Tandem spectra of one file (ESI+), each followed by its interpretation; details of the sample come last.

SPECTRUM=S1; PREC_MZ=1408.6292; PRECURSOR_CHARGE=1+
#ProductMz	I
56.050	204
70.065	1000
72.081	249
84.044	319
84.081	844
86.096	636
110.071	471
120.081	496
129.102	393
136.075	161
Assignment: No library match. No confident formula. Low-mass fragments fit 136.075 C8H10NO+, 129.102 C6H13N2O+, 120.081 C8H10N+, 110.071 C5H8N3+, 86.096 C5H12N+, 84.081 C5H10N+, 84.044 C4H6NO+, 72.081 C4H10N+, 70.065 C4H8N+, 56.050 C3H6N+. Often a marker: 136.075 (tyrosine immonium), 120.081 (phenylalanine immonium), 110.071 (histidine immonium); isomers are possible. RT 5.0 min.

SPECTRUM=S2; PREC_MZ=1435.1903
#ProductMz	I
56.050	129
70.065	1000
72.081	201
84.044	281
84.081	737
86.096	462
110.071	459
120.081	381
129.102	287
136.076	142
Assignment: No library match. No confident formula. Low-mass fragments fit 136.076 C8H10NO+, 129.102 C6H13N2O+, 120.081 C8H10N+, 110.071 C5H8N3+, 86.096 C5H12N+, 84.081 C5H10N+, 84.044 C4H6NO+, 72.081 C4H10N+, 70.065 C4H8N+, 56.050 C3H6N+. Often a marker: 120.081 (phenylalanine immonium), 110.071 (histidine immonium), 86.096 (leucine or isoleucine immonium); isomers are possible. RT 5.0 min.

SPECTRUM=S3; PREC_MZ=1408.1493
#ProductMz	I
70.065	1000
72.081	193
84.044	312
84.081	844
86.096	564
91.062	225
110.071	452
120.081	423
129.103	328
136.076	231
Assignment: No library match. No confident formula. Low-mass fragments fit 129.103 C6H13N2O+, 120.081 C8H10N+, 110.071 C5H8N3+, 86.096 C5H12N+, 84.081 C5H10N+, 84.044 C4H6NO+, 72.081 C4H10N+, 70.065 C4H8N+. Often a marker: 120.081 (phenylalanine immonium), 110.071 (histidine immonium), 86.096 (leucine or isoleucine immonium); isomers are possible. RT 5.0 min.

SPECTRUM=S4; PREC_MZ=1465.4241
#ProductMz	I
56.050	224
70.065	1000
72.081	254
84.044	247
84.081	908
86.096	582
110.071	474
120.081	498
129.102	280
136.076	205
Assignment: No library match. No confident formula. Low-mass fragments fit 136.076 C8H10NO+, 129.102 C6H13N2O+, 120.081 C8H10N+, 110.071 C5H8N3+, 86.096 C5H12N+, 84.081 C5H10N+, 84.044 C4H6NO+, 72.081 C4H10N+, 70.065 C4H8N+, 56.050 C3H6N+. Often a marker: 136.076 (tyrosine immonium), 120.081 (phenylalanine immonium), 110.071 (histidine immonium); isomers are possible. RT 5.0 min.

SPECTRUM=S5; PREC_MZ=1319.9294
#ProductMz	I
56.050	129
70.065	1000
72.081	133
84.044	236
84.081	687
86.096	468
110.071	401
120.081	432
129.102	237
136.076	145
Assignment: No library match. No confident formula. Low-mass fragments fit 136.076 C8H10NO+, 129.102 C6H13N2O+, 120.081 C8H10N+, 110.071 C5H8N3+, 86.096 C5H12N+, 84.081 C5H10N+, 84.044 C4H6NO+, 72.081 C4H10N+, 70.065 C4H8N+, 56.050 C3H6N+. Often a marker: 120.081 (phenylalanine immonium), 110.071 (histidine immonium), 86.096 (leucine or isoleucine immonium); isomers are possible. RT 5.0 min.

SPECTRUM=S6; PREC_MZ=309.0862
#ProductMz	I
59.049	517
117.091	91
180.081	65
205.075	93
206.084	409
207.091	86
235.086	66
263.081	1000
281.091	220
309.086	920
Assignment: Tentatively Flazin, O=C(O)c1cc2c([nH]c3ccccc32)c(-c2ccc(CO)o2)n1 (C17H12N2O4, [M+H]+). Likely class: Harmala alkaloids. RT 5.0 min.
Assigned peaks: 180.081 = C13H10N+; 205.075 = C14H9N2+; 206.084 = C14H10N2+•; 207.091 = C14H11N2+; 235.086 = C15H11N2O+ (C2H2O3 lost); 263.081 = C16H11N2O2+ (CH2O2 lost); 281.091 = C16H13N2O3+ (CO lost); 309.086 = C17H13N2O4+ (precursor)
Chance of each structure for C17H12N2O4 [M+H]+: Flazin, O=C(O)c1cc2c([nH]c3ccccc32)c(-c2ccc(CO)o2)n1 65%; O=C1c2ncccc2-c2[nH]c(=O)c3cc(CO)c(CO)cc3c21 5%; other 30%

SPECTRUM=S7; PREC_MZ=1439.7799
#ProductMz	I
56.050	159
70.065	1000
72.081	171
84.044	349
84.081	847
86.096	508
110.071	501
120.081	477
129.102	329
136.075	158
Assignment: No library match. No confident formula. Low-mass fragments fit 136.075 C8H10NO+, 129.102 C6H13N2O+, 120.081 C8H10N+, 110.071 C5H8N3+, 86.096 C5H12N+, 84.081 C5H10N+, 84.044 C4H6NO+, 72.081 C4H10N+, 70.065 C4H8N+, 56.050 C3H6N+. Often a marker: 136.075 (tyrosine immonium), 120.081 (phenylalanine immonium), 110.071 (histidine immonium); isomers are possible. RT 5.0 min.

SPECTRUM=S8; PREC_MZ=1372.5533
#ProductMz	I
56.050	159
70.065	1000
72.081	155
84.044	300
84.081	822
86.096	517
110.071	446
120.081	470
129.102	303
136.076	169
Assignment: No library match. No confident formula. Low-mass fragments fit 129.102 C6H13N2O+, 120.081 C8H10N+, 110.071 C5H8N3+, 86.096 C5H12N+, 84.081 C5H10N+, 84.044 C4H6NO+, 72.081 C4H10N+, 70.065 C4H8N+, 56.050 C3H6N+. Often a marker: 120.081 (phenylalanine immonium), 110.071 (histidine immonium), 86.096 (leucine or isoleucine immonium); isomers are possible. RT 5.0 min.

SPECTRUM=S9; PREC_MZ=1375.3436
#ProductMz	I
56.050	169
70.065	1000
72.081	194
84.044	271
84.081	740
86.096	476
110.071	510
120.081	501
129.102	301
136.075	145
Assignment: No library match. No confident formula. Low-mass fragments fit 136.075 C8H10NO+, 129.102 C6H13N2O+, 120.081 C8H10N+, 110.071 C5H8N3+, 86.096 C5H12N+, 84.081 C5H10N+, 84.044 C4H6NO+, 72.081 C4H10N+, 70.065 C4H8N+, 56.050 C3H6N+. Often a marker: 120.081 (phenylalanine immonium), 110.071 (histidine immonium), 86.096 (leucine or isoleucine immonium); isomers are possible. RT 5.0 min.

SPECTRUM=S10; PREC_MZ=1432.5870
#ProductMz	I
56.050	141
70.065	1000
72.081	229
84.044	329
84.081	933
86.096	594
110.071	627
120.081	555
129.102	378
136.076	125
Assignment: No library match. No confident formula. Low-mass fragments fit 136.076 C8H10NO+, 129.102 C6H13N2O+, 120.081 C8H10N+, 110.071 C5H8N3+, 86.096 C5H12N+, 84.081 C5H10N+, 84.044 C4H6NO+, 72.081 C4H10N+, 70.065 C4H8N+, 56.050 C3H6N+. Often a marker: 120.081 (phenylalanine immonium), 110.071 (histidine immonium), 86.096 (leucine or isoleucine immonium); isomers are possible. RT 5.0 min.

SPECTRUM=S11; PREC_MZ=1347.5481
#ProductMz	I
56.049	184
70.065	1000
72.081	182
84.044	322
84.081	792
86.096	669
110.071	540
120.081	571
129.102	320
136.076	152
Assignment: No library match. No confident formula. Low-mass fragments fit 136.076 C8H10NO+, 129.102 C6H13N2O+, 120.081 C8H10N+, 110.071 C5H8N3+, 86.096 C5H12N+, 84.081 C5H10N+, 84.044 C4H6NO+, 72.081 C4H10N+, 70.065 C4H8N+, 56.049 C3H6N+. Often a marker: 136.076 (tyrosine immonium), 120.081 (phenylalanine immonium), 110.071 (histidine immonium); isomers are possible. RT 5.0 min.

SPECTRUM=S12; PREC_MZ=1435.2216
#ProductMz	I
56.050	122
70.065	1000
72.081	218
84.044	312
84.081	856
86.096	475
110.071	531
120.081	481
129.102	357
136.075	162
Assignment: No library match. No confident formula. Low-mass fragments fit 136.075 C8H10NO+, 129.102 C6H13N2O+, 120.081 C8H10N+, 110.071 C5H8N3+, 86.096 C5H12N+, 84.081 C5H10N+, 84.044 C4H6NO+, 72.081 C4H10N+, 70.065 C4H8N+, 56.050 C3H6N+. Often a marker: 136.075 (tyrosine immonium), 120.081 (phenylalanine immonium), 110.071 (histidine immonium); isomers are possible. RT 5.0 min.

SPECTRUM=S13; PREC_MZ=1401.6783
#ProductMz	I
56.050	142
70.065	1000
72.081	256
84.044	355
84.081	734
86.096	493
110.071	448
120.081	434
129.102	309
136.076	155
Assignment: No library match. No confident formula. Low-mass fragments fit 136.076 C8H10NO+, 129.102 C6H13N2O+, 120.081 C8H10N+, 110.071 C5H8N3+, 86.096 C5H12N+, 84.081 C5H10N+, 84.044 C4H6NO+, 72.081 C4H10N+, 70.065 C4H8N+, 56.050 C3H6N+. Often a marker: 136.076 (tyrosine immonium), 120.081 (phenylalanine immonium), 110.071 (histidine immonium); isomers are possible. RT 5.0 min.

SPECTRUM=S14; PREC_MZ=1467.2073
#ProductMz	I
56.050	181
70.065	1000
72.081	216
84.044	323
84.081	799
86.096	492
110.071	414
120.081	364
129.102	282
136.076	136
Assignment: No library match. No confident formula. Low-mass fragments fit 136.076 C8H10NO+, 129.102 C6H13N2O+, 120.081 C8H10N+, 110.071 C5H8N3+, 86.096 C5H12N+, 84.081 C5H10N+, 84.044 C4H6NO+, 72.081 C4H10N+, 70.065 C4H8N+, 56.050 C3H6N+. Often a marker: 120.081 (phenylalanine immonium), 110.071 (histidine immonium), 86.096 (leucine or isoleucine immonium); isomers are possible. RT 5.0 min.

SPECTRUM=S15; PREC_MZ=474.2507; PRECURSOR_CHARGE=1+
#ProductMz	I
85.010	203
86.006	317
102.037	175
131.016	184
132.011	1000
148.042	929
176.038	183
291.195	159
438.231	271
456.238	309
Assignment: C23H40NO7S+; most likely C23H39NO7S as [M+H]+. No structure assigned. Likely class: Carboxylic acids and derivatives. RT 5.0 min.
Assigned peaks: 85.010 = C4H5S+; 86.006 = C3H4NS+; 102.037 = C4H8NS+; 131.016 = C5H7O2S+; 132.011 = C4H6NO2S+; 148.042 = C5H10NO2S+; 176.038 = C6H10NO3S+; 291.195 = C18H27O3+; 438.231 = C23H36NO5S+ (2 H2O lost)

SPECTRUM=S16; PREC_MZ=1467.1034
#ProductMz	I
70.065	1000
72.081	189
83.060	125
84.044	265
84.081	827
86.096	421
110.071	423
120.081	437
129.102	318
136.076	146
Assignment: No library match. No confident formula. Low-mass fragments fit 136.076 C8H10NO+, 129.102 C6H13N2O+, 120.081 C8H10N+, 110.071 C5H8N3+, 86.096 C5H12N+, 84.081 C5H10N+, 84.044 C4H6NO+, 83.060 C4H7N2+, 72.081 C4H10N+, 70.065 C4H8N+. Often a marker: 120.081 (phenylalanine immonium), 110.071 (histidine immonium), 86.096 (leucine or isoleucine immonium); isomers are possible. RT 5.0 min.

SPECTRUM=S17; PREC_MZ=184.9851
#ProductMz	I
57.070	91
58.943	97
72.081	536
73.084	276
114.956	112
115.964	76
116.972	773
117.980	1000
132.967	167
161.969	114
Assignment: Likely inorganic or metal-containing ion. RT 5.0 min.

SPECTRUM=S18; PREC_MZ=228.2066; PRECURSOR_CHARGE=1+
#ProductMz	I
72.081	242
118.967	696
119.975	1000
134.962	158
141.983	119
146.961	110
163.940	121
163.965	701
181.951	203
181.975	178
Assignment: Tentative composition C12H26N3O+. This spectrum alone may not be enough to confirm it. Much of the strong signal is not assigned to this ion. RT 5.0 min.

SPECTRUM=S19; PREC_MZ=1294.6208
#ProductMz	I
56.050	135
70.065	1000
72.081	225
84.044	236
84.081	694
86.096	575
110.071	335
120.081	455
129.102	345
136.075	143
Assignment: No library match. No confident formula. Low-mass fragments fit 136.075 C8H10NO+, 129.102 C6H13N2O+, 120.081 C8H10N+, 110.071 C5H8N3+, 86.096 C5H12N+, 84.081 C5H10N+, 84.044 C4H6NO+, 72.081 C4H10N+, 70.065 C4H8N+, 56.050 C3H6N+. Often a marker: 120.081 (phenylalanine immonium), 110.071 (histidine immonium), 86.096 (leucine or isoleucine immonium); isomers are possible. RT 5.0 min.

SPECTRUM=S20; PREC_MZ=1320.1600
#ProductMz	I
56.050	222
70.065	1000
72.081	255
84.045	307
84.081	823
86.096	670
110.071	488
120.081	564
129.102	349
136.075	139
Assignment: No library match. No confident formula. Low-mass fragments fit 136.075 C8H10NO+, 129.102 C6H13N2O+, 120.081 C8H10N+, 110.071 C5H8N3+, 86.096 C5H12N+, 84.081 C5H10N+, 84.045 C4H6NO+, 72.081 C4H10N+, 70.065 C4H8N+, 56.050 C3H6N+. Often a marker: 120.081 (phenylalanine immonium), 110.071 (histidine immonium), 86.096 (leucine or isoleucine immonium); isomers are possible. RT 5.0 min.

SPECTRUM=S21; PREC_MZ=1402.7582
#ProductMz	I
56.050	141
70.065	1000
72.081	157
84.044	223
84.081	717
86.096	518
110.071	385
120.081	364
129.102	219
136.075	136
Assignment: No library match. No confident formula. Low-mass fragments fit 136.075 C8H10NO+, 129.102 C6H13N2O+, 120.081 C8H10N+, 110.071 C5H8N3+, 86.096 C5H12N+, 84.081 C5H10N+, 84.044 C4H6NO+, 72.081 C4H10N+, 70.065 C4H8N+, 56.050 C3H6N+. Often a marker: 120.081 (phenylalanine immonium), 110.071 (histidine immonium), 86.096 (leucine or isoleucine immonium); isomers are possible. RT 5.1 min.

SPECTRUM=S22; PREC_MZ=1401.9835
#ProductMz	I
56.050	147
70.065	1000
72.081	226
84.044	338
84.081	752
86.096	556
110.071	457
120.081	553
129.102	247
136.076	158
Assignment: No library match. No confident formula. Low-mass fragments fit 136.076 C8H10NO+, 129.102 C6H13N2O+, 120.081 C8H10N+, 110.071 C5H8N3+, 86.096 C5H12N+, 84.081 C5H10N+, 84.044 C4H6NO+, 72.081 C4H10N+, 70.065 C4H8N+, 56.050 C3H6N+. Often a marker: 136.076 (tyrosine immonium), 120.081 (phenylalanine immonium), 110.071 (histidine immonium); isomers are possible. RT 5.1 min.

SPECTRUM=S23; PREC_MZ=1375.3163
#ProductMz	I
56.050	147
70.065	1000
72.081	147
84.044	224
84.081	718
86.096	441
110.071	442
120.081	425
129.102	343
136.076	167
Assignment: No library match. No confident formula. Low-mass fragments fit 136.076 C8H10NO+, 129.102 C6H13N2O+, 120.081 C8H10N+, 110.071 C5H8N3+, 86.096 C5H12N+, 84.081 C5H10N+, 84.044 C4H6NO+, 72.081 C4H10N+, 70.065 C4H8N+, 56.050 C3H6N+. Often a marker: 136.076 (tyrosine immonium), 120.081 (phenylalanine immonium), 110.071 (histidine immonium); isomers are possible. RT 5.1 min.

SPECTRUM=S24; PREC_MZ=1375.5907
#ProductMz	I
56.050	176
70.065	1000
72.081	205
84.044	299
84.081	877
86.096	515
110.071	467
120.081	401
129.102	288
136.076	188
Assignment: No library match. No confident formula. Low-mass fragments fit 136.076 C8H10NO+, 129.102 C6H13N2O+, 120.081 C8H10N+, 110.071 C5H8N3+, 86.096 C5H12N+, 84.081 C5H10N+, 84.044 C4H6NO+, 72.081 C4H10N+, 70.065 C4H8N+, 56.050 C3H6N+. Often a marker: 136.076 (tyrosine immonium), 120.081 (phenylalanine immonium), 110.071 (histidine immonium); isomers are possible. RT 5.1 min.

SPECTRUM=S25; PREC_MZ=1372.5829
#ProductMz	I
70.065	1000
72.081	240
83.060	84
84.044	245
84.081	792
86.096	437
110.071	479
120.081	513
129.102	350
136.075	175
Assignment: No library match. No confident formula. Low-mass fragments fit 136.075 C8H10NO+, 129.102 C6H13N2O+, 120.081 C8H10N+, 110.071 C5H8N3+, 86.096 C5H12N+, 84.081 C5H10N+, 84.044 C4H6NO+, 83.060 C4H7N2+, 72.081 C4H10N+, 70.065 C4H8N+. Often a marker: 136.075 (tyrosine immonium), 120.081 (phenylalanine immonium), 110.071 (histidine immonium); isomers are possible. RT 5.1 min.

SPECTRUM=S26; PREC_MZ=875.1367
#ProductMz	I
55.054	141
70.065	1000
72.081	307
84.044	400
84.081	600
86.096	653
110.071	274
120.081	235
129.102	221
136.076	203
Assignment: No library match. No confident formula. Low-mass fragments fit 136.076 C8H10NO+, 129.102 C6H13N2O+, 120.081 C8H10N+, 110.071 C5H8N3+, 86.096 C5H12N+, 84.081 C5H10N+, 84.044 C4H6NO+, 72.081 C4H10N+, 70.065 C4H8N+, 55.054 C4H7+. Often a marker: 136.076 (tyrosine immonium), 120.081 (phenylalanine immonium), 110.071 (histidine immonium); isomers are possible. RT 5.1 min.

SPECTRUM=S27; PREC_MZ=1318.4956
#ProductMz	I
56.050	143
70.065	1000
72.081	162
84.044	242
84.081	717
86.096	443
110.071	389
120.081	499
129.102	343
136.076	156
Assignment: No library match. No confident formula. Low-mass fragments fit 136.076 C8H10NO+, 129.102 C6H13N2O+, 120.081 C8H10N+, 110.071 C5H8N3+, 86.096 C5H12N+, 84.081 C5H10N+, 84.044 C4H6NO+, 72.081 C4H10N+, 70.065 C4H8N+, 56.050 C3H6N+. Often a marker: 136.076 (tyrosine immonium), 120.081 (phenylalanine immonium), 110.071 (histidine immonium); isomers are possible. RT 5.1 min.

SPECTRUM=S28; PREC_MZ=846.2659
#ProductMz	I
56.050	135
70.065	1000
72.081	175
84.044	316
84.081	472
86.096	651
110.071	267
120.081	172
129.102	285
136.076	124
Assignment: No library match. No confident formula. Low-mass fragments fit 136.076 C8H10NO+, 129.102 C6H13N2O+, 120.081 C8H10N+, 110.071 C5H8N3+, 86.096 C5H12N+, 84.081 C5H10N+, 84.044 C4H6NO+, 72.081 C4H10N+, 70.065 C4H8N+, 56.050 C3H6N+. Often a marker: 120.081 (phenylalanine immonium), 110.071 (histidine immonium), 86.096 (leucine or isoleucine immonium); isomers are possible. RT 5.1 min.

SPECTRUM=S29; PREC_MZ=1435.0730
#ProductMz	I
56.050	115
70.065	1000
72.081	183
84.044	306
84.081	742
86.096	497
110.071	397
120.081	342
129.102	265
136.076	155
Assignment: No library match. No confident formula. Low-mass fragments fit 136.076 C8H10NO+, 129.102 C6H13N2O+, 120.081 C8H10N+, 110.071 C5H8N3+, 86.096 C5H12N+, 84.081 C5H10N+, 84.044 C4H6NO+, 72.081 C4H10N+, 70.065 C4H8N+, 56.050 C3H6N+. Often a marker: 136.076 (tyrosine immonium), 120.081 (phenylalanine immonium), 110.071 (histidine immonium); isomers are possible. RT 5.1 min.

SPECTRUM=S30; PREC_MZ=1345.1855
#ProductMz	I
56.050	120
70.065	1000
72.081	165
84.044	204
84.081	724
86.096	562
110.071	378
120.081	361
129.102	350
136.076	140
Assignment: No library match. No confident formula. Low-mass fragments fit 136.076 C8H10NO+, 129.102 C6H13N2O+, 120.081 C8H10N+, 110.071 C5H8N3+, 86.096 C5H12N+, 84.081 C5H10N+, 84.044 C4H6NO+, 72.081 C4H10N+, 70.065 C4H8N+, 56.050 C3H6N+. Often a marker: 120.081 (phenylalanine immonium), 110.071 (histidine immonium), 86.096 (leucine or isoleucine immonium); isomers are possible. RT 5.1 min.

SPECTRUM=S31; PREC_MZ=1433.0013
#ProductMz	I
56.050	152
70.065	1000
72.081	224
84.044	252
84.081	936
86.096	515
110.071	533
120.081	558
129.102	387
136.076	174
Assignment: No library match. No confident formula. Low-mass fragments fit 136.076 C8H10NO+, 129.102 C6H13N2O+, 120.081 C8H10N+, 110.071 C5H8N3+, 86.096 C5H12N+, 84.081 C5H10N+, 84.044 C4H6NO+, 72.081 C4H10N+, 70.065 C4H8N+, 56.050 C3H6N+. Often a marker: 136.076 (tyrosine immonium), 120.081 (phenylalanine immonium), 110.071 (histidine immonium); isomers are possible. RT 5.1 min.

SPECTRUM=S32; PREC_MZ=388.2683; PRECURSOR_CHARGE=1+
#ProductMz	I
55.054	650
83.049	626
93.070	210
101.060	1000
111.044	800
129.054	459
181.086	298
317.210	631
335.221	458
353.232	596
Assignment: Tentatively 6-keto-PGF1a, CCCCCC(O)C=CC1C(O)CC(O)C1CC(=O)CCCCC(=O)O (C20H34O6, [M+NH4]+). RT 5.1 min.
Assigned peaks: 55.054 = C4H7+; 83.049 = C5H7O+; 93.070 = C7H9+; 101.060 = C5H9O2+; 111.044 = C6H7O2+; 129.054 = C6H9O3+; 181.086 = C10H13O3+; 317.210 = C20H29O3+ (H9NO3 lost); 335.221 = C20H31O4+ (2 H2O + NH3 lost); 353.232 = C20H33O5+ (H2O + NH3 lost)
Chance of each structure for C20H34O6 [M+NH4]+: 6-keto-PGF1a, CCCCCC(O)C=CC1C(O)CC(O)C1CC(=O)CCCCC(=O)O 61%; CCCCCC(O)C=CC1C(O)CC2OC(C(O)CCCC(=O)O)CC21 5%; CCCCCC=CCC(O)C=CC(O)C1CC(O)C(CCCC(=O)O)O1 4%; other 30%

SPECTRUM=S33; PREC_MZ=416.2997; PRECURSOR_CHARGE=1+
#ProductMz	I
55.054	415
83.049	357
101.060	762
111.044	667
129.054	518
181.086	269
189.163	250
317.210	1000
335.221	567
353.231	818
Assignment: C22H42NO6+; most likely C22H38O6 as [M+NH4]+. No structure assigned. RT 5.1 min.
Assigned peaks: 55.054 = C4H7+; 83.049 = C5H7O+; 101.060 = C5H9O2+; 111.044 = C6H7O2+; 129.054 = C6H9O3+; 181.086 = C10H13O3+; 189.163 = C14H21+; 317.210 = C20H29O3+ (C2H13NO3 lost); 335.221 = C20H31O4+ (C2H11NO2 lost); 353.231 = C20H33O5+ (C2H9NO lost)

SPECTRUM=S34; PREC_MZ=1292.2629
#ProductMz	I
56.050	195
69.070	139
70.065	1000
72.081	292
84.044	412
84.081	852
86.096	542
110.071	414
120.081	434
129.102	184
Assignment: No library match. No confident formula. Low-mass fragments fit 129.102 C6H13N2O+, 120.081 C8H10N+, 110.071 C5H8N3+, 86.096 C5H12N+, 84.081 C5H10N+, 84.044 C4H6NO+, 72.081 C4H10N+, 70.065 C4H8N+, 69.070 C5H9+, 56.050 C3H6N+. Often a marker: 120.081 (phenylalanine immonium), 110.071 (histidine immonium), 86.096 (leucine or isoleucine immonium); isomers are possible. RT 5.1 min.

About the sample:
Organism or sample type: Mus musculus
Mass spectrometer: Q Exactive
Extract: 70% methanol
Genotype: wild type
Material: cecum
Dataset: BAAT knockout mouse metabolome
Repository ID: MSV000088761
